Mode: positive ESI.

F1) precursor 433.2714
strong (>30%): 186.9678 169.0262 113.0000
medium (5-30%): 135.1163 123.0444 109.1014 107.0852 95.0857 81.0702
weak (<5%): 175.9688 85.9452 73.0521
By mass alone: 135.1163 C10H15+, 123.0444 C7H7O2+, 109.1014 C8H13+, 107.0852 C8H11+, 95.0857 C7H11+, 81.0702 C6H9+. Elutes at 432 s.

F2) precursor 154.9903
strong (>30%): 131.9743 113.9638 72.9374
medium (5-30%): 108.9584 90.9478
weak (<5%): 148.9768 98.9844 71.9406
Likely inorganic or metal-containing ion. Estimated probability 0.80. Elutes at 432 s.

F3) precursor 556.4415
strong (>30%): 133.0861 [C6H13O3+] 89.0598 [C4H9O2+]
medium (5-30%): 371.2283 [C16H35O9+] 177.1128 [C8H17O4+] 151.0753 [C9H11O2+] 126.0222 87.0441 [C4H7O2+] 59.0497 [C3H7O+]
weak (<5%): 447.3468 107.0704
Likely Octaethylene glycol monododecyl ether, CCCCCCCCCCCCOCCOCCOCCOCCOCCOCCOCCOCCO or a close isomer (C28H58O9, [M+NH4]+). Class: Organooxygen compounds. Estimated probability 0.74. Elutes at 416 s.
Structure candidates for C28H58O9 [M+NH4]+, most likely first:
Octaethylene glycol monododecyl ether, CCCCCCCCCCCCOCCOCCOCCOCCOCCOCCOCCOCCO (74%)
other (26%)

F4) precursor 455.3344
strong (>30%): 455.3348 [precursor] 115.0367 [C3H8NaO3+]
weak (<5%): 363.2868 [C21H40NaO3+ (C3H8O3 lost)]
Likely formula C24H48O6 ([M+Na]+, ion C24H48NaO6+). Estimated probability 1.00. Elutes at 419 s.

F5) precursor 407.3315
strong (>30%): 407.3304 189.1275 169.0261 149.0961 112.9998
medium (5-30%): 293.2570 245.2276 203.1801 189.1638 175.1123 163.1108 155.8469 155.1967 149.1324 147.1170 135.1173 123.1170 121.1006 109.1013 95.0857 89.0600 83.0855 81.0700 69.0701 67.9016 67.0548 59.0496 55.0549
By mass alone: 149.1324 C11H17+, 149.0961 C10H13O+, 147.1170 C11H15+, 135.1173 C10H15+, 123.1170 C9H15+, 109.1013 C8H13+, 95.0857 C7H11+, 89.0600 C4H9O2+, 83.0855 C6H11+, 81.0700 C6H9+, 69.0701 C5H9+, 67.0548 C5H7+, 59.0496 C3H7O+, 55.0549 C4H7+. Elutes at 423 s.

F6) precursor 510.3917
strong (>30%): 104.1070 [C5H14NO+]
medium (5-30%): 184.0735 [C5H15NO4P+] 145.0862 [C7H13O3+] 86.0966 [C5H12N+]
weak (<5%): 510.3904 [precursor] 474.2963 338.3058 155.0100 149.8065 131.8722 105.1106 60.0812
Likely formula C26H56NO6P ([M+H]+, ion C26H57NO6P+). Class: Glycerophospholipids. Estimated probability 0.95. Elutes at 424 s.

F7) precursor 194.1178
strong (>30%): 194.1177 [precursor] 135.0442 [C8H7O2+ (C3H9N lost)]
medium (5-30%): 58.0656 [C3H8N+]
weak (<5%): 188.9256 107.0492
Tentatively (4-carboxyphenyl)methyl-trimethylazanium, C[N+](C)(C)Cc1ccc(C(=O)O)cc1 (C11H16NO2, [M]+). Estimated probability 0.58. Elutes at 429 s.
Structure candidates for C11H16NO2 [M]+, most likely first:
(4-carboxyphenyl)methyl-trimethylazanium, C[N+](C)(C)Cc1ccc(C(=O)O)cc1 (58%)
(3-carboxyphenyl)methyl-trimethylazanium, C[N+](C)(C)Cc1cccc(C(=O)O)c1 (6%)
other (36%)

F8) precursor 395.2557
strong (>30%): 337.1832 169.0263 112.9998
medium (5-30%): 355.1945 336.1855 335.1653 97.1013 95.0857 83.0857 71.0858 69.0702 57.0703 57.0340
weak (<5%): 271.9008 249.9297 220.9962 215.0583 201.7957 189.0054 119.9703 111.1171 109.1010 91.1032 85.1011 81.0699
By mass alone: 97.1013 C7H13+, 95.0857 C7H11+, 83.0857 C6H11+, 71.0858 C5H11+, 69.0702 C5H9+, 57.0703 C4H9+, 57.0340 C3H5O+. Elutes at 424 s.

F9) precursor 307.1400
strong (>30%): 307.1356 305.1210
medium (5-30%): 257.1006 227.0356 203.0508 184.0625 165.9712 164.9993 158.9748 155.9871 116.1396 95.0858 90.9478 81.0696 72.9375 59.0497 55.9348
By mass alone: 95.0858 C7H11+, 81.0696 C6H9+, 59.0497 C3H7O+. Elutes at 433 s.

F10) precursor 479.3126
strong (>30%): 479.3139 [precursor]
medium (5-30%): 462.2655 395.2552 [C24H36NaO3+ (C5H8O lost)] 340.0170 317.2466 220.2398 187.0364 [C9H8NaO3+] 98.9479
Best ion formula, uncertain: C29H44NaO4+. A better scan would help confirm this. Estimated probability 0.84. Elutes at 439 s.

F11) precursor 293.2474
strong (>30%): 123.1170 [C9H15+] 109.1013 [C8H13+] 95.0856 [C7H11+] 81.0701 [C6H9+] 67.0546 [C5H7+]
medium (5-30%): 293.2468 [precursor] 243.2113 [C18H27+ (CH6O2 lost)] 177.1279 [C12H17O+] 173.1321 159.1170 [C12H15+] 151.1115 [C10H15O+] 137.1329 [C10H17+] 135.1174 [C10H15+] 121.1011 [C9H13+] 107.0854 [C8H11+] 93.0701 [C7H9+] 83.0856 [C6H11+] 79.0544 [C6H7+] 69.0703 [C5H9+]
weak (<5%): 167.0148 151.1482 133.1014 [C10H13+] 131.0853 [C10H11+] 105.0699 [C8H9+] 95.0496 [C6H7O+] 91.0542 71.0856 [C5H11+] 55.0547 [C4H7+]
A weak lead: FA 18:3 methyl ester, C19H32O2, [M+H]+. Estimated probability 0.58. Elutes at 435 s.

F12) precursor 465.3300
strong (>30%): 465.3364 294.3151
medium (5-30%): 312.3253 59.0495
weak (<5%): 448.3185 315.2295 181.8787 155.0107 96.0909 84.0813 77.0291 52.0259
By mass alone: 84.0813 C5H10N+, 59.0495 C3H7O+. Elutes at 426 s.

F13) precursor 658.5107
strong (>30%): 133.0861 [C6H13O3+] 89.0598 [C4H9O2+]
medium (5-30%): 459.2816 [C20H43O11+] 177.1122 [C8H17O4+] 87.0441 [C4H7O2+] 59.0496 [C3H7O+]
weak (<5%): 262.8221 131.0707 117.0911 83.0254
Likely formula C33H68O11 ([M+NH4]+, ion C33H72NO11+). Class: Organooxygen compounds. Estimated probability 0.78. Elutes at 437 s.
Structure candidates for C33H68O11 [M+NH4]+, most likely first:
C13-Alcohol-10-ethoxylate, CCCCCCCCCCCCCOCCOCCOCCOCCOCCOCCOCCOCCOCCOCCO (23%)
CCCCCCCCCCCC(C)OCCOCCOCCOCCOCCOCCOCCOCCOCCOCCO (20%)
CC(C)CCCCCCCCCCOCCOCCOCCOCCOCCOCCOCCOCCOCCOCCO (5%)
other (52%)

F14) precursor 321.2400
strong (>30%): 321.2408 [precursor]
medium (5-30%): 95.0859 [C7H11+] 59.0496 [C3H7O+]
weak (<5%): 54.0445
Best ion formula, uncertain: C18H34NaO3+. Estimated probability 0.54. Elutes at 422 s.
Structure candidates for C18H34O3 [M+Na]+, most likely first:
FA 18:1+1O, CCCCCCCCC1OC1CCCCCCCC(=O)O (38%)
other (62%)

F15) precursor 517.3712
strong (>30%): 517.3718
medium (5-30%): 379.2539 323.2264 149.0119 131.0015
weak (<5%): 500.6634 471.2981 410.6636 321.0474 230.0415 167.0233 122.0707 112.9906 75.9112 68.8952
Ion formula C26H54NaO8+; adduct and structure open. Another ion of the same compound would help confirm this. Elutes at 418 s.

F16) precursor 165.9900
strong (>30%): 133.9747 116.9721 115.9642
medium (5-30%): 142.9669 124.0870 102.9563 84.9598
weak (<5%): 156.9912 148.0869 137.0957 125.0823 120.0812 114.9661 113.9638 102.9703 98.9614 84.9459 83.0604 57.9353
Likely inorganic or metal-containing ion. Estimated probability 0.80. Elutes at 436 s.

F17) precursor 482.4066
strong (>30%): 283.1751 [C12H27O7+] 133.0861 89.0598
medium (5-30%): 177.1122
weak (<5%): 239.1492 [C10H23O6+] 195.1233
Likely formula C25H52O7 ([M+NH4]+, ion C25H56NO7+). Class: Organooxygen compounds. Estimated probability 0.89. Elutes at 443 s.
Structure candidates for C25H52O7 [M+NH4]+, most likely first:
CCCCCCCCCCCCCOCCOCCOCCOCCOCCOCCO (27%)
CCCCCCCCCCCC(C)OCCOCCOCCOCCOCCOCCO (in silico) (8%)
other (65%)

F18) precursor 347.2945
strong (>30%): 123.0442 [C7H7O2+]
medium (5-30%): 347.2937 [precursor]
weak (<5%): 307.7427 243.2891 191.9311 136.9088 57.0704 [C4H9+]
Best ion formula, uncertain: C23H39O2+. Estimated probability 0.85. Elutes at 429 s.
Structure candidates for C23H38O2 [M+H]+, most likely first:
hexadecyl benzoate, CCCCCCCCCCCCCCCCOC(=O)c1ccccc1 (16%)
hexadecan-2-yl benzoate, CCCCCCCCCCCCCCC(C)OC(=O)c1ccccc1 (4%)
other (80%)

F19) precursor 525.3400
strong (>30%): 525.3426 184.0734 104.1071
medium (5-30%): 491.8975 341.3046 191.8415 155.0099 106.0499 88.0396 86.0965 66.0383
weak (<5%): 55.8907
By mass alone: 106.0499 C3H8NO3+, 104.1071 C5H14NO+, 88.0396 C3H6NO2+, 86.0965 C5H12N+. Elutes at 434 s.

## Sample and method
Species: Mus musculus
Instrument: Q Exactive
Preparation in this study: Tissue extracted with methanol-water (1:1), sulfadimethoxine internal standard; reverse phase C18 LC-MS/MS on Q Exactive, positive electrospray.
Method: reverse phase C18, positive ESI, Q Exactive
Extract: methanol-water (1:1)
Dataset: ABX 3D Mouse Plates 1-16
